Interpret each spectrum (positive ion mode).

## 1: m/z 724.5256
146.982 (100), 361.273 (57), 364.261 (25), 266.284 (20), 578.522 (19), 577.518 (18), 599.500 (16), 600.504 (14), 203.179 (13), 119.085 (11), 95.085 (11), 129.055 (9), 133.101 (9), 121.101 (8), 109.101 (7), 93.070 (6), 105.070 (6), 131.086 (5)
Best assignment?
Ion formula C41H75NO7P+; adduct and structure open. RT = 56.4 min.
Assigned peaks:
577.518 C37H69O4+
364.261 C18H39NO4P+
361.273 C23H37O3+
266.284 C18H36N+
203.179 C15H23+
133.101 C10H13+
131.086 C10H11+
129.055 C6H9O3+
121.101 C9H13+
119.085 C9H11+
109.101 C8H13+
105.070 C8H9+
95.085 C7H11+
93.070 C7H9+

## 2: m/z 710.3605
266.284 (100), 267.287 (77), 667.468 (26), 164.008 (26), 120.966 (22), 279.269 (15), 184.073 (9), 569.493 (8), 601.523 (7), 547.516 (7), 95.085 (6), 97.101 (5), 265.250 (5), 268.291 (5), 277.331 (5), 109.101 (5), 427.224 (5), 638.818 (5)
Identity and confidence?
Small ions: 97.101 C7H13+, 95.085 C7H11+. RT = 56.7 min

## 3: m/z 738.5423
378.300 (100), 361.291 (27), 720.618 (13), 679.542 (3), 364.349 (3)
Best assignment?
Ion formula C42H77NO7P+; adduct and structure open. Likely class: Glycerophospholipids. This scan alone may not settle the call. RT = 56.5 min.
Assigned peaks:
378.300 C23H40NO3+

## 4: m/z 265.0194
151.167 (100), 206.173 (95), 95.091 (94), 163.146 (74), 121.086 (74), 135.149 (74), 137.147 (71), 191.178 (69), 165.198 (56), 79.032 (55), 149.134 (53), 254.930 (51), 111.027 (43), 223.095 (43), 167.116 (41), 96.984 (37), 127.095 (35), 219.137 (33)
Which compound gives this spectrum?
Reads as inorganic or metal-containing ion. This scan alone may not settle the call. RT = 55.6 min

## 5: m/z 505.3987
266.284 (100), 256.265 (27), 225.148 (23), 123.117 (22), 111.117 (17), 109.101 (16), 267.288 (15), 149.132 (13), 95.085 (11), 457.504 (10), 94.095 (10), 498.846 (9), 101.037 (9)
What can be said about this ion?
Ranked ion formulas (unconfirmed): C30H53N2O4+ 0.55. Top candidate: [M+H]+ of C30H52N2O4. If C30H53N2O4+: fragment formulas: 266.284 C18H36N+, 225.148 C13H21O3+, 149.132 C11H17+, 123.117 C9H15+, 111.117 C8H15+, 109.101 C8H13+, 95.085 C7H11+. RT = 56.9 min

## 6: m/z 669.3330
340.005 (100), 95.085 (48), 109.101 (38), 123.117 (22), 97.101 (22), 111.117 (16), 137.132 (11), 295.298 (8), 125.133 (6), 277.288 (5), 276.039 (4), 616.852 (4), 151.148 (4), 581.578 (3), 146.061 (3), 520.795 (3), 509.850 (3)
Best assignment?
Small ions: 137.132 C10H17+, 125.133 C9H17+, 123.117 C9H15+, 111.117 C8H15+, 109.101 C8H13+, 97.101 C7H13+, 95.085 C7H11+. Ranked ion formulas (unconfirmed): C31H49N4O12+ 0.09. RT = 56.4 min

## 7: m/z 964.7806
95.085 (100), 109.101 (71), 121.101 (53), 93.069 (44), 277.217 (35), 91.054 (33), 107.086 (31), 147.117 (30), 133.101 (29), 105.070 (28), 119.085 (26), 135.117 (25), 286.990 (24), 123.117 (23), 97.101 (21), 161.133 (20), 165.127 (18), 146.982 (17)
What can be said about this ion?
Best ion formula, uncertain: C57H106NO10+. RT = 56.4 min.
Assigned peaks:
277.217 C18H29O2+
165.127 C11H17O+
161.133 C12H17+
147.117 C11H15+
135.117 C10H15+
133.101 C10H13+
123.117 C9H15+
121.101 C9H13+
119.085 C9H11+
109.101 C8H13+
107.086 C8H11+
105.070 C8H9+
97.101 C7H13+
95.085 C7H11+
93.069 C7H9+
91.054 C7H7+

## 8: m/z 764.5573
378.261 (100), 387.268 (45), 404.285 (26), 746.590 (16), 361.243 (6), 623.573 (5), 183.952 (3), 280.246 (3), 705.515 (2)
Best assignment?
Ion formula C44H79NO7P+; adduct and structure open. This scan alone may not settle the call. RT = 57.2 min

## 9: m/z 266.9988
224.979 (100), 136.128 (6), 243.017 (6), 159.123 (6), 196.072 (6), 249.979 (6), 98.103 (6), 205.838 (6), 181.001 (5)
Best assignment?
Reads as inorganic or metal-containing ion. This scan alone may not settle the call. RT = 55.6 min

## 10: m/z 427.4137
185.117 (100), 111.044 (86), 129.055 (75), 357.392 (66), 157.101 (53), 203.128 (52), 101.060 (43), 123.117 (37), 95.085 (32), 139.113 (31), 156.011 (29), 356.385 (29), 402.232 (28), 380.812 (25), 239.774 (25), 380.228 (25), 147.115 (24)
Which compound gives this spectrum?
Ranked ion formulas (unconfirmed): C27H55O3+ 0.75. Top candidate: [M+H]+ of C27H54O3. If C27H55O3+: main product ions: 123.117 C9H15+, 101.060 C5H9O2+, 95.085 C7H11+. RT = 56.5 min

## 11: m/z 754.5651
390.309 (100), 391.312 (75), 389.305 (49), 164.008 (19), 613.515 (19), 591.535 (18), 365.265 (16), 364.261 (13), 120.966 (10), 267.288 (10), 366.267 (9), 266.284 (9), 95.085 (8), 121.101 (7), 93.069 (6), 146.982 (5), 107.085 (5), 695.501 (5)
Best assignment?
Small ions: 121.101 C9H13+, 95.085 C7H11+, 93.069 C7H9+. RT = 57.6 min

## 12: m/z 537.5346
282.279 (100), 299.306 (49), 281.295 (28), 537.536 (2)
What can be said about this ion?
Likely N-[2-(hexadecanoylamino)ethyl]hexadecanamide, CCCCCCCCCCCCCCCC(=O)NCCNC(=O)CCCCCCCCCCCCCCC or a close isomer (C34H68N2O2, [M+H]+). Likely class: Fatty Acyls. RT = 57.3 min.
Assigned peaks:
537.536 C34H69N2O2+ (precursor)
299.306 C18H39N2O+
282.279 C18H36NO+
281.295 C18H37N2+
Candidates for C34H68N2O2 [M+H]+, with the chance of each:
N-[2-(hexadecanoylamino)ethyl]hexadecanamide, CCCCCCCCCCCCCCCC(=O)NCCNC(=O)CCCCCCCCCCCCCCC 0.73
2-hexyl-N-[2-(2-hexyldecanoylamino)ethyl]decanamide, CCCCCCCCC(CCCCCC)C(=O)NCCNC(=O)C(CCCCCC)CCCCCCCC 0.04
none of these 0.23

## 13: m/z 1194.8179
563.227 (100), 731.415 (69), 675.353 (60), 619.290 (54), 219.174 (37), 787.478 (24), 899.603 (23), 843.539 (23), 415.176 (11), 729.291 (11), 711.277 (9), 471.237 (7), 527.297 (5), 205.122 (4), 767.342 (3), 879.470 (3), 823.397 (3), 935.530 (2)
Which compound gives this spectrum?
Best ion formula, uncertain: C73H112NO12+. RT = 55.8 min.
Assigned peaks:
899.603 C56H83O9+
843.539 C52H75O9+
787.478 C48H67O9+
731.415 C44H59O9+
729.291 C41H45O12+
675.353 C40H51O9+
471.237 C27H35O7+
415.176 C23H27O7+
219.174 C15H23O+

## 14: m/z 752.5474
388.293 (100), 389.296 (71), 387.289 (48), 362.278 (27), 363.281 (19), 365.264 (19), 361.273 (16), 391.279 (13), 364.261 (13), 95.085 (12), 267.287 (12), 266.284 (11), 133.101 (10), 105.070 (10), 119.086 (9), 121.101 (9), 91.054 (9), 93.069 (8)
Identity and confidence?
Small ions: 133.101 C10H13+, 121.101 C9H13+, 119.086 C9H11+, 105.070 C8H9+, 95.085 C7H11+, 93.069 C7H9+, 91.054 C7H7+. RT = 55.7 min

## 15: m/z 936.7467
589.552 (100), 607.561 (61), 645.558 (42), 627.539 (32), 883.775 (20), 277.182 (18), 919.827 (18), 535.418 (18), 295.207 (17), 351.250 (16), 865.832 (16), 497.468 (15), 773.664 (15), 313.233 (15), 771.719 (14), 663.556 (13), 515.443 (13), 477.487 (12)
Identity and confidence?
Best ion formula, uncertain: C55H102NO10+. This scan alone may not settle the call. RT = 56.1 min

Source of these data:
Sample origin: Homo sapiens
Acquired on: LTQ Orbitrap Velos
Material: Calu-3 2B4 cells
Time: 18 hours
Method: lipidomics, positive mode
Treatment: MERS-CoV delta4b mutant infection
Dataset: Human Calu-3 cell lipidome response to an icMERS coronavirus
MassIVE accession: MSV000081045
